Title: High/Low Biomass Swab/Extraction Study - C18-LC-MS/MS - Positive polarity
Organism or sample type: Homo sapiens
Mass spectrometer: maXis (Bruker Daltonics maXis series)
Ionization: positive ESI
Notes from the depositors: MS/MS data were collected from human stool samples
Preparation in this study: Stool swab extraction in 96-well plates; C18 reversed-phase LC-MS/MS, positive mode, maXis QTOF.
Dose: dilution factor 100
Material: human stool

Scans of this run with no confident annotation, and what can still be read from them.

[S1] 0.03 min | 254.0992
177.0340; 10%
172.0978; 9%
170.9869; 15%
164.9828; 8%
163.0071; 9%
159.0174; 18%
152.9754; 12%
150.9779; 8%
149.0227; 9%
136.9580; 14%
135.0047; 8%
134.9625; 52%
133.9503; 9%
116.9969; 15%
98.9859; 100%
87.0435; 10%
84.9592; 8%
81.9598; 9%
Low-mass fragments fit 87.0435 C4H7O2+. No confident formula. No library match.

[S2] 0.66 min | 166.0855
147.0948; 8%
131.0487; 8% [C9H7O+ (H2O + NH3 lost)]
125.0915; 11%
124.0863; 14%
121.0850; 25%
120.0807; 100% [C8H10N+ (CH2O2 lost)]
118.0647; 9% [C8H8N+ (CH4O2 lost)]
105.0051; 8%
104.0583; 12%
103.0547; 70% [C8H7+ (CH5NO2 lost)]
102.0449; 9%
98.9865; 8%
93.0686; 8% [C7H9+ (C2H3NO2 lost)]
87.9594; 9%
84.9612; 12%
80.9452; 8%
78.9517; 11%
78.0419; 8%
Ion C9H12NO2+, likely [M+H]+ of C9H11NO2; structure open. (p = 0.87).
Candidates for C9H11NO2 [M+H]+, with the chance of each: Phenylalanine, NC(Cc1ccccc1)C(=O)O (0.07) | Atrolactamide, CC(O)(C(N)=O)c1ccccc1 (0.03) | something else (0.90)

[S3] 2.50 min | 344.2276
328.1980; 9% [C13H30NO8+ (CH4 lost)]
327.2031; 17% [C14H31O8+ (NH3 lost)]
283.1724; 19%
239.1445; 11%
224.0015; 8%
205.0738; 8%
203.0630; 7%
199.0125; 7%
195.1217; 17% [C8H19O5+ (C6H15NO3 lost)]
188.0885; 7%
184.0964; 7% [C9H14NO3+ (C5H20O5 lost)]
177.1103; 30%
175.0920; 8%
144.9686; 7%
142.0464; 7%
134.0880; 12%
133.0854; 65% [C6H13O3+]
89.0598; 100% [C4H9O2+]
Tentatively heptaethylene glycol, OCCOCCOCCOCCOCCOCCOCCO (C14H30O8, [M+NH4]+). Likely class: Organooxygen compounds. (p = 0.58).
Candidates for C14H30O8 [M+NH4]+, with the chance of each: heptaethylene glycol, OCCOCCOCCOCCOCCOCCOCCO (0.58) | something else (0.42)

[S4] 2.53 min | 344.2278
328.2009; 18%
327.2035; 16% [C14H31O8+ (NH3 lost)]
284.1813; 8%
283.1747; 16% [C12H27O7+ (C2H7NO lost)]
239.1457; 10%
224.0037; 8%
221.1363; 8%
178.1137; 7%
177.1126; 16%
138.0959; 7%
136.1197; 8%
134.0880; 12%
133.0852; 100% [C6H13O3+]
105.0327; 7% [C7H5O+]
98.9887; 12%
98.0600; 8%
90.0636; 12%
89.0602; 66% [C4H9O2+]
Tentatively heptaethylene glycol, OCCOCCOCCOCCOCCOCCOCCO (C14H30O8, [M+NH4]+). (p = 0.58).
Candidates for C14H30O8 [M+NH4]+, with the chance of each: heptaethylene glycol, OCCOCCOCCOCCOCCOCCOCCO (0.58) | something else (0.42)

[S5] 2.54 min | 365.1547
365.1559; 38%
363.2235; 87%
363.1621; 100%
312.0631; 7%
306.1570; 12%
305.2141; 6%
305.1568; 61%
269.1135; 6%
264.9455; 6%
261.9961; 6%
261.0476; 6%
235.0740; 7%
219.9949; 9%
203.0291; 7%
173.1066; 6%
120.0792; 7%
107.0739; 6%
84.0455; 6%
Ion formula probably C14H30KO8+. Another ion of the same compound would help confirm this. Much of the strong signal is not assigned to this ion.

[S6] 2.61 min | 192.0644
151.0267; 8%
147.0622; 24%
146.0587; 82% [C9H8NO+ (CH2O2 lost)]
132.0431; 38% [C8H6NO+ (C2H4O2 lost)]
130.0444; 8%
129.0527; 23%
128.0496; 100% [C9H6N+ (CH2O2 + H2O lost)]
126.9644; 6%
119.0882; 6%
118.0638; 10% [C8H8N+ (C2H2O3 lost)]
117.9369; 7%
117.0598; 6%
108.9487; 10%
102.0328; 6% [C7H4N+ (C3H6O3 lost)]
101.0381; 11% [C8H5+ (C2H5NO3 lost)]
87.0406; 6%
84.0819; 7%
83.9470; 7%
Ion formula probably C10H10NO3+. (p = 0.84).
Candidates for C10H9NO3 [M+H]+, with the chance of each: (2-oxo-2,3-dihydro-1H-indol-3-yl)acetic acid, O=C(O)CC1C(O)=Nc2ccccc21 (0.11) | something else (0.89)

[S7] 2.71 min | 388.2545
372.2262; 2%
371.2279; 15% [C16H35O9+ (NH3 lost)]
327.1989; 7% [C14H31O8+ (piece *OCCOCCOCCOCCOCCOCCOCCO)]
284.1839; 2%
283.1740; 5% [C12H27O7+ (piece *OCCOCCOCCOCCOCCOCCO)]
265.1645; 3%
239.1502; 4% [C10H23O6+ (piece *OCCOCCOCCOCCOCCO)]
221.1394; 6%
205.0915; 3%
195.1255; 2%
177.1118; 26%
149.0219; 3%
134.0877; 5%
133.0855; 100% [C6H13O3+ (piece *CCOCCOCCO)]
131.0685; 3%
90.0636; 3%
89.0600; 76% [C4H9O2+ (piece *CCOCCO)]
87.0437; 3%
[M+NH4]+ of C16H34O9, probably Octaethylene glycol, OCCOCCOCCOCCOCCOCCOCCOCCO. (p = 0.87).
Candidates for C16H34O9 [M+NH4]+, with the chance of each: Octaethylene glycol, OCCOCCOCCOCCOCCOCCOCCOCCO (0.87) | something else (0.13)

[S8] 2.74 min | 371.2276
369.2991; 12%
366.7981; 10%
273.1497; 11%
259.9694; 10%
230.8984; 15%
221.0399; 10%
214.1049; 12%
195.1220; 19% [C8H19O5+ (C8H16O4 lost)]
177.1114; 31%
161.0131; 10%
133.0857; 100% [C6H13O3+]
121.0751; 12%
106.0416; 12%
103.0381; 22% [C4H7O3+]
90.0659; 12%
89.0594; 84% [C4H9O2+]
87.0456; 24% [C4H7O2+]
84.0783; 11%
Ion formula probably C16H35O9+. (p = 0.55)

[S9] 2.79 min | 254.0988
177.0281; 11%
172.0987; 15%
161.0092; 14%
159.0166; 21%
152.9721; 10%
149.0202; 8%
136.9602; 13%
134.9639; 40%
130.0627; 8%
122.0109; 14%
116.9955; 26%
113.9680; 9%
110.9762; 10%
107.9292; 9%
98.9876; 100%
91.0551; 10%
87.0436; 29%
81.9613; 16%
Low-mass fragments fit 91.0551 C7H7+, 87.0436 C4H7O2+. No confident formula. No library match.

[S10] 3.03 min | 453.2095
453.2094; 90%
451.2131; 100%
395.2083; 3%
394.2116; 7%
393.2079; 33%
Ion formula probably C18H38KO10+. Another ion of the same compound would help confirm this.

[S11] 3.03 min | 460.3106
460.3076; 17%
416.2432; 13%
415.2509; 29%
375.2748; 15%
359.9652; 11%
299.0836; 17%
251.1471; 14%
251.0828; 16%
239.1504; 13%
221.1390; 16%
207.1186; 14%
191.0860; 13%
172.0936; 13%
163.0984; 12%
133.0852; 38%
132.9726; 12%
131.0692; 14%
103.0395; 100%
Neutral losses: C2H7N to 415.2509. Ranked ion formulas (unconfirmed): C24H46NO5S+, score 0.30. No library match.

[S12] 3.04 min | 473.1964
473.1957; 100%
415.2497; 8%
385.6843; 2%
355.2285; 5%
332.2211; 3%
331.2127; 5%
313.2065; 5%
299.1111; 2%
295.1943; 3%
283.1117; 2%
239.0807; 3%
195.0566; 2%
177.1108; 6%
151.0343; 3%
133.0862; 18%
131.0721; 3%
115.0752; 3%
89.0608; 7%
Low-mass fragments fit 89.0608 C4H9O2+. Possible markers: 89.0608 (polyethylene glycol unit). No confident formula. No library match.

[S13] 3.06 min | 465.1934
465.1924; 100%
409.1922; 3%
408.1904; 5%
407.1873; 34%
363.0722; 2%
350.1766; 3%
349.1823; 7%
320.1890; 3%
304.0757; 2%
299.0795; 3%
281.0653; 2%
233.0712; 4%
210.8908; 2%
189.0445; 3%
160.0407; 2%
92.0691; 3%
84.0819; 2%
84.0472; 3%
Low-mass fragments fit 84.0819 C5H10N+. No confident formula. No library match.

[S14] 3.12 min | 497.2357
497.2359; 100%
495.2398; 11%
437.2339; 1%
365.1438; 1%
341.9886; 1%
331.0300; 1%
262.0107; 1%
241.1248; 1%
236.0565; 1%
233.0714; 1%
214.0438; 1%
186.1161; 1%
Ion formula C20H42KO11+; adduct and structure open. Another ion of the same compound would help confirm this.

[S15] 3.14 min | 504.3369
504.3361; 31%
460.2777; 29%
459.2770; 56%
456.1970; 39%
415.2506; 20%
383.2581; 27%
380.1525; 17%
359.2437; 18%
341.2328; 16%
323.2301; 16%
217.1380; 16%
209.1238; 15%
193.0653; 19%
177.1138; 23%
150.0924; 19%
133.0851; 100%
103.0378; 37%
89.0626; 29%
Neutral losses: C2H7N to 459.2770. Low-mass fragments fit 103.0378 C4H7O3+. No confident formula. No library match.

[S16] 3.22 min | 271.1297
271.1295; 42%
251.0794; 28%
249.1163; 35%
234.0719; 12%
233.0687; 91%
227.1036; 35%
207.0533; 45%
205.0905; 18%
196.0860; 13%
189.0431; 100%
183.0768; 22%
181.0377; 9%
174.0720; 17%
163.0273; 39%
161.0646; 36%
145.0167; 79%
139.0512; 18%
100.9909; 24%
Likely calcium adduct ion: CaC9H24N2O3Na+. (p = 0.55)

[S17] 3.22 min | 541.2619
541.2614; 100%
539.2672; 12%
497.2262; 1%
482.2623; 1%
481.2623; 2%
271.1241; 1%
Ion formula C22H46KO12+; adduct and structure open. Another ion of the same compound would help confirm this.

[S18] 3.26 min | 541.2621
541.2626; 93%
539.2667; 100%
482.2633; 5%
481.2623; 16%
Ion formula C22H46KO12+; adduct and structure open. Another ion of the same compound would help confirm this.

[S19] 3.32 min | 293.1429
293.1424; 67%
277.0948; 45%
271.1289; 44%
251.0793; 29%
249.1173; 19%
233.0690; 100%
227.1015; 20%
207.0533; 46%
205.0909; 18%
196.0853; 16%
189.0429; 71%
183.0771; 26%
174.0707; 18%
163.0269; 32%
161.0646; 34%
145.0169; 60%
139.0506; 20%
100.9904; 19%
Likely calcium adduct ion: CaC15H25O3+. (p = 0.55)

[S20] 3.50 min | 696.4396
696.4361; 14% [precursor]
680.4126; 6%
679.4112; 24% [C30H63O16+ (NH3 lost)]
353.2149; 3%
309.1883; 4% [C14H29O7+ (piece *CCOCCOCCOCCOCCOCCOCCO)]
265.1642; 6% [C12H25O6+ (piece *CCOCCOCCOCCOCCOCCO)]
221.1374; 13% [C10H21O5+ (piece *CCOCCOCCOCCOCCO)]
219.1215; 4%
178.1150; 3%
177.1115; 41%
175.0954; 7% [C8H15O4+]
134.0892; 5%
133.0858; 100% [C6H13O3+ (piece *CCOCCOCCO)]
131.0694; 5% [C6H11O3+]
117.0910; 3%
90.0631; 3%
89.0601; 35% [C4H9O2+ (piece *CCOCCO)]
87.0443; 5% [C4H7O2+]
[M+NH4]+ of C30H62O16, probably HO-PEG15-OH, OCCOCCOCCOCCOCCOCCOCCOCCOCCOCCOCCOCCOCCOCCOCCO. (p = 0.76).
Candidates for C30H62O16 [M+NH4]+, with the chance of each: HO-PEG15-OH, OCCOCCOCCOCCOCCOCCOCCOCCOCCOCCOCCOCCOCCOCCOCCO (0.76) | something else (0.24)

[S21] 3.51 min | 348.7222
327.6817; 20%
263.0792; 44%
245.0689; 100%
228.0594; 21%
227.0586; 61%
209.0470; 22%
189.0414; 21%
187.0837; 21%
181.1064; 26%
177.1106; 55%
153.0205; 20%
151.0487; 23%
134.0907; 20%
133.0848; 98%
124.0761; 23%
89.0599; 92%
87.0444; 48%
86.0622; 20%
Low-mass fragments fit 89.0599 C4H9O2+, 87.0444 C4H7O2+. Possible markers: 89.0599 (polyethylene glycol unit). No confident formula. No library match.

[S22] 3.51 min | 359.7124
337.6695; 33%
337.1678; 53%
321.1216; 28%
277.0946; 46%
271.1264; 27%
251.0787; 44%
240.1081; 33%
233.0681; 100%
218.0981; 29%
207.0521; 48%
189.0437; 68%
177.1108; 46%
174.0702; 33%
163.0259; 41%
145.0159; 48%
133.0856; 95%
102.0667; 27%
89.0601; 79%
Low-mass fragments fit 89.0601 C4H9O2+. Possible markers: 89.0601 (polyethylene glycol unit). No confident formula. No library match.

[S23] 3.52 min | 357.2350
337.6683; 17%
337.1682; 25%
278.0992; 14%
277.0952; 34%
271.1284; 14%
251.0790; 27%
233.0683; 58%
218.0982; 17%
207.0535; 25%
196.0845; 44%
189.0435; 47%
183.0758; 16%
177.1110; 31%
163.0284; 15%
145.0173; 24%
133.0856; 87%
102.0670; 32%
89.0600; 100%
Low-mass fragments fit 89.0600 C4H9O2+. Possible markers: 89.0600 (polyethylene glycol unit). No confident formula. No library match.

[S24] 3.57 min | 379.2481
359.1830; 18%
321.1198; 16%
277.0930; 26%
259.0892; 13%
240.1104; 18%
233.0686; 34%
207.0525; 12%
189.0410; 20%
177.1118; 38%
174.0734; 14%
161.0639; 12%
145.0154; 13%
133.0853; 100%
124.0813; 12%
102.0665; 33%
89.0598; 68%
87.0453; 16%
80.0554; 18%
Low-mass fragments fit 89.0598 C4H9O2+, 87.0453 C4H7O2+. Possible markers: 89.0598 (polyethylene glycol unit). No confident formula. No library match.

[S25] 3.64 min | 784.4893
784.4862; 25% [precursor]
769.4628; 7%
768.4648; 15% [C33H70NO18+ (CH4 lost)]
767.4598; 23% [C34H71O18+ (NH3 lost)]
309.1881; 9% [C21H25O2+]
265.1651; 10% [C12H25O6+ (piece *CCOCCOCCOCCOCCOCCO)]
222.1384; 4%
221.1371; 16% [C10H21O5+ (piece *CCOCCOCCOCCOCCO)]
219.1216; 4%
178.1142; 7%
177.1114; 57%
175.0965; 8% [C8H15O4+]
161.1130; 4%
134.0883; 11%
133.0854; 100% [C6H13O3+ (piece *CCOCCOCCO)]
131.0693; 6% [C6H11O3+]
89.0596; 33% [C4H9O2+ (piece *CCOCCO)]
87.0445; 7% [C4H7O2+]
[M+NH4]+ of C34H70O18, probably HO-PEG17-OH, OCCOCCOCCOCCOCCOCCOCCOCCOCCOCCOCCOCCOCCOCCOCCOCCOCCO. (p = 0.79).
Candidates for C34H70O18 [M+NH4]+, with the chance of each: HO-PEG17-OH, OCCOCCOCCOCCOCCOCCOCCOCCOCCOCCOCCOCCOCCOCCOCCOCCOCCO (0.79) | something else (0.21)
